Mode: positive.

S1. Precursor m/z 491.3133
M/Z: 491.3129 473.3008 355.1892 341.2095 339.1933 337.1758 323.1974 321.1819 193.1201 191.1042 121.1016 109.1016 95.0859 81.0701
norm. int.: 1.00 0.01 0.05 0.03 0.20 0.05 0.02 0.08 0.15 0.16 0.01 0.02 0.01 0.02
ann: [precursor] - - [C20H30NaO3+] [C20H28NaO3+] - [C20H28NaO2+] [C20H26NaO2+] [C10H18NaO2+] [C10H16NaO2+] - [C8H13+] [C7H11+] [C6H9+]
Ion formula probably C30H44NaO4+. (p = 0.56). Observed at 7.7 min.

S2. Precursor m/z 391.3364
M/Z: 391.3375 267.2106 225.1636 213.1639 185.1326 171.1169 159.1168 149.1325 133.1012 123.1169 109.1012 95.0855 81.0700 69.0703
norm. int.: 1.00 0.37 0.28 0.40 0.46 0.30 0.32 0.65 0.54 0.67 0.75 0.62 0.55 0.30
ann: [precursor] [C20H27+] [C17H21+] [C16H21+] [C14H17+] - - [C11H17+] - [C9H15+] [C8H13+] [C7H11+] [C6H9+] [C5H9+]
Ion formula probably C29H43+. Another ion of the same compound would help confirm this. (p = 0.82). Observed at 7.8 min.

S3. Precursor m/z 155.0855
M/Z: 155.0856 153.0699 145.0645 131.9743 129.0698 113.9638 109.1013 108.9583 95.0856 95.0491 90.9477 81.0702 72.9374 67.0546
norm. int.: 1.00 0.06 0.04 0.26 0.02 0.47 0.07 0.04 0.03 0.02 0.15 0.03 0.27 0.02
Ion formula probably C12H11+. Possibly formed in the source. Some main peaks are unassigned, so the spectrum may be mixed. Observed at 7.7 min.

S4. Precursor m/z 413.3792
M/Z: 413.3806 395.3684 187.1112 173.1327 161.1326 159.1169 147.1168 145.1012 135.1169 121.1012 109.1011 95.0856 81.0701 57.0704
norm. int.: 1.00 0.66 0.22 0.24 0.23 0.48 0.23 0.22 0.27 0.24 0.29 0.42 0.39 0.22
Losses from the precursor: H2O to 395.3684. Fragments with one fitting formula: 161.1326 C12H17+, 109.1011 C8H13+, 95.0856 C7H11+, 81.0701 C6H9+. Observed at 8.6 min.

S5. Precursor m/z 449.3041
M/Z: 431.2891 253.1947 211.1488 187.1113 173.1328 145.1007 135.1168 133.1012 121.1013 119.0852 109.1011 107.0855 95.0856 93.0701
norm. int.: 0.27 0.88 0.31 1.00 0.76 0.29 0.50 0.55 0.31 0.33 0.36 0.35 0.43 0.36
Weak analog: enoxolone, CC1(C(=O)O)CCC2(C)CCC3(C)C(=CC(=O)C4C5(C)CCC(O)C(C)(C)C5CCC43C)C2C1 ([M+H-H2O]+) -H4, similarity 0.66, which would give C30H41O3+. Tentative formulas, best first: C30H41O3+ 0.20; C22H45N2O5S+ 0.15. Fragments with one fitting formula: 119.0852 C9H11+, 109.1011 C8H13+, 107.0855 C8H11+, 95.0856 C7H11+, 93.0701 C7H9+. Observed at 8.1 min.

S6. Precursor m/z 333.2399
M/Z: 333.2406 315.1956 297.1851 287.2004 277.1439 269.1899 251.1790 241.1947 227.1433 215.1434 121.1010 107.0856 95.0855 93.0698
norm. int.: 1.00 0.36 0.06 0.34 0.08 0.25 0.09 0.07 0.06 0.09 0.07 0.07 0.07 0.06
Ion formula C19H34NaO3+; adduct and structure open. Another ion of the same compound would help confirm this. Observed at 8.1 min.

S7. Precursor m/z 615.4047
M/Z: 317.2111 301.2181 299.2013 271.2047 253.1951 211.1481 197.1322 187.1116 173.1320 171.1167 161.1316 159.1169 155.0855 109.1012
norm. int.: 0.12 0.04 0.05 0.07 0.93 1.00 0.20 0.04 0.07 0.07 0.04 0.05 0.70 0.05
Tentative formulas, best first: C40H55O5+ 0.74. If right, neutral C40H54O5, [M+H]+. Under C40H55O5+: main product ions: 317.2111 C20H29O3+, 299.2013 C20H27O2+, 271.2047 C19H27O+, 253.1951 C19H25+, 211.1481 C16H19+, 197.1322 C15H17+, 187.1116 C13H15O+, 161.1316 C12H17+, 155.0855 C12H11+, 109.1012 C8H13+. Observed at 7.6 min.

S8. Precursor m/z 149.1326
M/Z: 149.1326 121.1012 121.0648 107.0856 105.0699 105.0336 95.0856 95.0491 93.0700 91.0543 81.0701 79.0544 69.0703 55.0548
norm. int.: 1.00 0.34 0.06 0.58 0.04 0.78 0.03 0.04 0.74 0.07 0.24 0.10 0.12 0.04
ann: [precursor] - - [C8H11+ (loss of C3H6)] [C8H9+ (loss of C3H8)] - [C7H11+ (loss of C4H6)] - [C7H9+ (loss of C4H8)] [C7H7+ (loss of C4H10)] [C6H9+ (loss of C5H8)] [C6H7+ (loss of C5H10)] [C5H9+ (loss of C6H8)] [C4H7+ (loss of C7H10)]
Ion formula C11H17+; adduct and structure open. (p = 1.00). Observed at 8.1 min.

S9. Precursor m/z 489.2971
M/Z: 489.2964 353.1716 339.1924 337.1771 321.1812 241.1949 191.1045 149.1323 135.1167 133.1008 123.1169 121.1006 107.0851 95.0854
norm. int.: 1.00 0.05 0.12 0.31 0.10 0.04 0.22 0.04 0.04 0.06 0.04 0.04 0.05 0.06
ann: [precursor] [C20H26NaO4+] [C20H28NaO3+] [C20H26NaO3+] - [C18H25+] [C10H16NaO2+] [C11H17+] - - [C9H15+] - [C8H11+] [C7H11+]
Ion formula probably C30H42NaO4+. Another ion of the same compound would help confirm this. (p = 0.63). Observed at 7.7 min.

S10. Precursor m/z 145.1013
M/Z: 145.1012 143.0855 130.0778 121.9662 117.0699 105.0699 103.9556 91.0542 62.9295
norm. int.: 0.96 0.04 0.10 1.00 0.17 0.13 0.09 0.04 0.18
Ion formula C11H13+; adduct and structure open. Observed at 7.7 min.

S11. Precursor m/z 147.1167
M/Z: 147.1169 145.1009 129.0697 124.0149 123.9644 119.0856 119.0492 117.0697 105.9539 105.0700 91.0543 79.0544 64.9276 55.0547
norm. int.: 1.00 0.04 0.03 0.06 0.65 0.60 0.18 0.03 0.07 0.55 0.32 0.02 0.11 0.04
ann: - - - - - [C9H11+ (loss of C2H4)] - [C9H9+ (loss of C2H6)] - [C8H9+ (loss of C3H6)] [C7H7+ (loss of C4H8)] - - [C4H7+ (loss of C7H8)]
Ion formula probably C11H15+. (p = 0.89). Observed at 7.7 min.

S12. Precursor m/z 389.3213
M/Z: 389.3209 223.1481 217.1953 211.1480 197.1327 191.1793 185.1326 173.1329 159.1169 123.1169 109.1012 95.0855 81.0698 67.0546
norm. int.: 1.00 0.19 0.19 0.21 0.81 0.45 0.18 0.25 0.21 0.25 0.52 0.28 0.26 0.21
ann: [precursor] [C17H19+] [C16H25+] [C16H19+] [C15H17+] [C14H23+] [C14H17+] - - [C9H15+] [C8H13+] [C7H11+] [C6H9+] [C5H7+]
Ion formula probably C29H41+. This scan alone may not settle the call. (p = 0.76). Observed at 8.3 min.

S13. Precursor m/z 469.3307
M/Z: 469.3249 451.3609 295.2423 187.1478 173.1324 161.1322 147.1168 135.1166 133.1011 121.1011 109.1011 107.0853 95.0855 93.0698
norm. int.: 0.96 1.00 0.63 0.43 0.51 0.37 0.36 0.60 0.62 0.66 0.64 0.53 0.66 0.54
Fragments with one fitting formula: 161.1322 C12H17+, 109.1011 C8H13+, 107.0853 C8H11+, 95.0855 C7H11+, 93.0698 C7H9+. Observed at 7.5 min.

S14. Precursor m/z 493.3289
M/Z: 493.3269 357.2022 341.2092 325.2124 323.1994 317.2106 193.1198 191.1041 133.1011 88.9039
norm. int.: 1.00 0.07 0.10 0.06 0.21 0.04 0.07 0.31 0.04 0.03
ann: [precursor] - [C20H30NaO3+] - - [C20H29O3+] [C10H18NaO2+] [C10H16NaO2+] - -
Ion formula probably C30H46NaO4+. This scan alone may not settle the call. (p = 0.87). Observed at 8.5 min.

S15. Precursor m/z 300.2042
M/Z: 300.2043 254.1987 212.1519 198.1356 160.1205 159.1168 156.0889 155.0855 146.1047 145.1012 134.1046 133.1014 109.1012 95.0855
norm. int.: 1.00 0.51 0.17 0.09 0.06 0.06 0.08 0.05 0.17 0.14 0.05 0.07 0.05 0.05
Ion formula C20H27O2+; adduct and structure open. What was isolated is the M+1 isotope of that ion. Observed at 8.0 min.

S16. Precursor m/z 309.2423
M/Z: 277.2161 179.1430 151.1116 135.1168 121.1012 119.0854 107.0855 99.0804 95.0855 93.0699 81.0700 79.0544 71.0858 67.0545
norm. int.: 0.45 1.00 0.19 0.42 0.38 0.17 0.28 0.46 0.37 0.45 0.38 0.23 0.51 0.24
ann: [C18H29O2+ (loss of CH4O)] [C12H19O+] [C10H15O+] - - [C9H11+] [C8H11+] [C6H11O+] [C7H11+] [C7H9+] [C6H9+] [C6H7+] [C5H11+] [C5H7+]
A weak lead: FA 18:3;O methyl ester, C19H32O3, [M+H]+. (p = 0.65). Observed at 7.5 min.

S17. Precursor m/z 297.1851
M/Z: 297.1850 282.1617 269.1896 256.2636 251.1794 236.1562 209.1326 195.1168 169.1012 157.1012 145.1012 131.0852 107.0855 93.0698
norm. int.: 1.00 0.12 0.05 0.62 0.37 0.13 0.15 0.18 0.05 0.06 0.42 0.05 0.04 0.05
ann: [precursor] [C19H22O2+•] [C19H25O+ (loss of CO)] - [C19H23+ (loss of CH2O2)] [C18H20+•] [C16H17+ (loss of C4H8O2)] [C15H15+] [C13H13+] - - - [C8H11+] [C7H9+]
Ion formula C20H25O2+; adduct and structure open. (p = 0.97). Observed at 7.7 min.
Structure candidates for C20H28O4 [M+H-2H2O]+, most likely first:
CC(C)(O)c1ccc2c(c1)C(O)CC1C(C)(C(=O)O)CCCC21C (16%)
none of these (84%)

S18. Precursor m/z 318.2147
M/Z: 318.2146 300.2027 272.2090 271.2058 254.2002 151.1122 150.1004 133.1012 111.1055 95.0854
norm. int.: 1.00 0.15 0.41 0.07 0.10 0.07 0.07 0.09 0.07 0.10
Ion formula probably C20H29O3+. What was isolated is the M+1 isotope of that ion. Observed at 8.5 min.

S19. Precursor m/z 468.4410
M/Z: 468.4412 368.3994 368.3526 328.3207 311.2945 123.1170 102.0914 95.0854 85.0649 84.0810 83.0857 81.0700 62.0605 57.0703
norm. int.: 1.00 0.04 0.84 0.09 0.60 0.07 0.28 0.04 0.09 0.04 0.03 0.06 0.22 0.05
ann: [precursor] - [C23H46NO2+] [C20H42NO2+] [C20H39O2+] [C9H15+] [C5H12NO+] [C7H11+] [C5H9O+] [C5H10N+] - [C6H9+] [C2H8NO+] [C4H9+]
Likely CCCCCCCCCCCCCCCCCC(=O)OCCN1C(C)(C)CC(O)CC1(C)C or a close isomer (C29H57NO3, [M+H]+). Likely class: Fatty Acyls. (p = 0.71). Observed at 8.1 min.
Structure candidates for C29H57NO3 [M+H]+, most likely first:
CCCCCCCCCCCCCCCCCC(=O)OCCN1C(C)(C)CC(O)CC1(C)C (71%)
none of these (29%)

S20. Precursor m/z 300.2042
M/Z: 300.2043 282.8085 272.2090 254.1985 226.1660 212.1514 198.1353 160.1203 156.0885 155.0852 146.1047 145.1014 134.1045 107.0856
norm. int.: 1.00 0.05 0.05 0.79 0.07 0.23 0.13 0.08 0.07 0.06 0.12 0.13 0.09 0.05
Losses from the precursor: CH2O2 to 254.1985. Fragments with one fitting formula: 107.0856 C8H11+. Observed at 8.4 min.

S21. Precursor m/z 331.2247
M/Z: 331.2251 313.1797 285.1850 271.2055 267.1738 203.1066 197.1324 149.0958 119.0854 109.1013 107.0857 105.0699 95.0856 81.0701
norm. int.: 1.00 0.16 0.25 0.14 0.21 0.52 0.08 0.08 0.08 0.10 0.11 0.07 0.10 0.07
Ion formula probably C19H32NaO3+. Another ion of the same compound would help confirm this. Observed at 7.6 min.

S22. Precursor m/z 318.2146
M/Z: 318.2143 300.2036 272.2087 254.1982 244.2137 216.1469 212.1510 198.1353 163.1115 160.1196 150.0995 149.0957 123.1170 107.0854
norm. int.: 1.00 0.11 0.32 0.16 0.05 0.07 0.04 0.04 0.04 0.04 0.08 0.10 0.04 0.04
Ion formula probably C20H29O3+. What was isolated is the M+1 isotope of that ion. Observed at 7.6 min.

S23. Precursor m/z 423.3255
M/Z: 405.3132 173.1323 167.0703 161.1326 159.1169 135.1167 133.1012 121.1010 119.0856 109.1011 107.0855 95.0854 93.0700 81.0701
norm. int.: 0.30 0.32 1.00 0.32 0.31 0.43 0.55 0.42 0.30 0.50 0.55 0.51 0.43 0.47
Fragments with one fitting formula: 167.0703 C9H11O3+, 161.1326 C12H17+, 119.0856 C9H11+, 109.1011 C8H13+, 107.0855 C8H11+, 95.0854 C7H11+, 93.0700 C7H9+, 81.0701 C6H9+. Observed at 7.5 min.

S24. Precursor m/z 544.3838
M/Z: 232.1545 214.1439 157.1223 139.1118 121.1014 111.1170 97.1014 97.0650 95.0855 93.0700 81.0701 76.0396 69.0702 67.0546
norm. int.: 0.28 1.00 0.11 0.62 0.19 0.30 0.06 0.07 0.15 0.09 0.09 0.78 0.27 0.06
ann: [C11H22NO4+] [C11H20NO3+] [C9H17O2+] [C9H15O+] - [C8H15+] [C7H13+] [C6H9O+] [C7H11+] [C7H9+] [C6H9+] [C2H6NO2+] [C5H9+] [C5H7+]
Ion C29H54NO8+, likely [M+H]+ of C29H53NO8; structure open. Likely class: Carboxylic acids and derivatives. (p = 0.74). Observed at 8.4 min.

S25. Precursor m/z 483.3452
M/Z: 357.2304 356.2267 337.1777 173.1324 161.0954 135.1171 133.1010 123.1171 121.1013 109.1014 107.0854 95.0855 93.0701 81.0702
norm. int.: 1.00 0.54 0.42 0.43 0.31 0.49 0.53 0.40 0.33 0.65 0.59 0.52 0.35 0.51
Fragments with one fitting formula: 123.1171 C9H15+, 109.1014 C8H13+, 107.0854 C8H11+, 95.0855 C7H11+, 93.0701 C7H9+, 81.0702 C6H9+. Observed at 7.8 min.

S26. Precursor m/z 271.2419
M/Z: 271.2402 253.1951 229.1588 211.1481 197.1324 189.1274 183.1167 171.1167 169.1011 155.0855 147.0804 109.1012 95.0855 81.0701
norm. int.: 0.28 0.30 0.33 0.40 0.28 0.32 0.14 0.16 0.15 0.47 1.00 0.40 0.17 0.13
Ion formula C20H31+; adduct and structure open. Another ion of the same compound would help confirm this. Observed at 7.6 min.

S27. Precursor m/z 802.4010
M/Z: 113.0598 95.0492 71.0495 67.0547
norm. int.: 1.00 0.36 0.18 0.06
Fragments with one fitting formula: 113.0598 C6H9O2+, 95.0492 C6H7O+, 71.0495 C4H7O+, 67.0547 C5H7+. Observed at 8.0 min.

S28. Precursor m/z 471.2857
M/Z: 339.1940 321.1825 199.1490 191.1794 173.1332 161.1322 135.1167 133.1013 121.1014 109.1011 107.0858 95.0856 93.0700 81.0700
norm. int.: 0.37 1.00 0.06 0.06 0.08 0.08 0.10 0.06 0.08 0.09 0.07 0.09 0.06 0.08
Fragments with one fitting formula: 161.1322 C12H17+, 109.1011 C8H13+, 107.0858 C8H11+, 95.0856 C7H11+, 93.0700 C7H9+, 81.0700 C6H9+. Observed at 8.3 min.

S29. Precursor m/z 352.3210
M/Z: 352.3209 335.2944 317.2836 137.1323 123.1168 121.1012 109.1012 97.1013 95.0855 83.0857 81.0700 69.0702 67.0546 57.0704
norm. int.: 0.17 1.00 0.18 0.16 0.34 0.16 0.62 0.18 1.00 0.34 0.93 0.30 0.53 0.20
ann: [precursor] [C22H39O2+ (loss of NH3)] [C22H37O+ (loss of H2O + NH3)] [C10H17+] [C9H15+] - [C8H13+] [C7H13+] [C7H11+] [C6H11+] [C6H9+] [C5H9+] [C5H7+] [C4H9+]
A weak lead: FA 22:3, C22H38O2, [M+NH4]+. (p = 0.54). Observed at 7.6 min.

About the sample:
Source given for the study: environmental samples
Mass spectrometer: Q Exactive
Study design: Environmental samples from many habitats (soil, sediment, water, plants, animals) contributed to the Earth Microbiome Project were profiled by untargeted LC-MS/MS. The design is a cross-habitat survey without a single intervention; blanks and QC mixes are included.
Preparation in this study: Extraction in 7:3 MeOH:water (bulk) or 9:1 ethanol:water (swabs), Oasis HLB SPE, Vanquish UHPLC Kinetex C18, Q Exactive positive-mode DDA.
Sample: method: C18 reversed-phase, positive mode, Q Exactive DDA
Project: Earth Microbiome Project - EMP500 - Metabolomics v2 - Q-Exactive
